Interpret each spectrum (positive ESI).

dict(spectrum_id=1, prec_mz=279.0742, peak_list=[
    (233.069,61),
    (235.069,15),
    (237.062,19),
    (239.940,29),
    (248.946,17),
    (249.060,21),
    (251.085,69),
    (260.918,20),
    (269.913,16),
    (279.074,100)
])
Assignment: Tentative composition C16H11N2O3+. A better scan would help confirm this. RT = 0.8 min

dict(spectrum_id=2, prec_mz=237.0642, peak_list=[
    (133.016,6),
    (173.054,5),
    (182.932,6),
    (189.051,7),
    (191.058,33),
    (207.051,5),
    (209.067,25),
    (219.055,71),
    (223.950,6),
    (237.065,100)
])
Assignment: Ion C14H9N2O2+, likely [M+H]+ of C14H8N2O2; structure open. A better scan would help confirm this. RT = 0.8 min.
Peaks:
  237.065 = precursor
  191.058 = C13H7N2+ (loss of CH2O2)
Candidates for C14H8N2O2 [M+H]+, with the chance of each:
  0.22 O=c1[nH]c2cc3c4c(cccc4c2[nH]c1=O)C=C3
  0.09 O=c1ccc2nc(O)cc3c4ccccc4n1c23
  0.07 O=c1cccc(C#CC#Cc2cccc(=O)[nH]2)[nH]1
  0.62 not listed

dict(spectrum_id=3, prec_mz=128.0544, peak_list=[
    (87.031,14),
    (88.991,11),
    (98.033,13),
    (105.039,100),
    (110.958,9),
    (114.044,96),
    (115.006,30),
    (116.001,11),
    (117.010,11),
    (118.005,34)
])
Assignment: Tentative composition C6H10NS+. A better scan would help confirm this. Much of the strong signal is not assigned to this ion. RT = 1.0 min

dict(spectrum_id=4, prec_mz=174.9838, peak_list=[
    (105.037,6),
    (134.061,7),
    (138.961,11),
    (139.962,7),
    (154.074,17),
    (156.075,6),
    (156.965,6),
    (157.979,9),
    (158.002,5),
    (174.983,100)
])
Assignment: Reads as inorganic or metal-containing ion. A better scan would help confirm this. RT = 0.9 min

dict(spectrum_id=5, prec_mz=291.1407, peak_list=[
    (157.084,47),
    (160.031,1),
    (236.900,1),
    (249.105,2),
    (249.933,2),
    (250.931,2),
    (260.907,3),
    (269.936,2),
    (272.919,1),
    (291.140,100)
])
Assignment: Tentative composition C11H24NaO7+. Another ion of the same compound would help confirm this. RT = 0.8 min

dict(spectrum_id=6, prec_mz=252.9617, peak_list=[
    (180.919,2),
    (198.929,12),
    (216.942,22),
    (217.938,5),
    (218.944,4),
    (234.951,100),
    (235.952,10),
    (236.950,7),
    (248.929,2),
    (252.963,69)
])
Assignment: Reads as inorganic or metal-containing ion. RT = 0.8 min

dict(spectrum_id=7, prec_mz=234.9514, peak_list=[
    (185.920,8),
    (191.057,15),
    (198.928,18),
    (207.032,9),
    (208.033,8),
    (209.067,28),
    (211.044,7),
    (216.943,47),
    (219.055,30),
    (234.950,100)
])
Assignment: Reads as inorganic or metal-containing ion. A better scan would help confirm this. RT = 0.8 min

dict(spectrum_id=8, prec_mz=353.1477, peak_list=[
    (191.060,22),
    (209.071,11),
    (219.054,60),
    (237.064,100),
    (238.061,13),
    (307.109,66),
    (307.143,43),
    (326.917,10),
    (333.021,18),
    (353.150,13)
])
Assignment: Reads as metal adduct ion. RT = 0.9 min

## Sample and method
Organism: Homo sapiens
Mass spectrometer: maXis
Sample: extract: ethanol-water 1:1; material: facial skin swab; method: C18 reverse phase, ESI positive, maXis; clinical group: healthy
Study: Shiseido skin samples
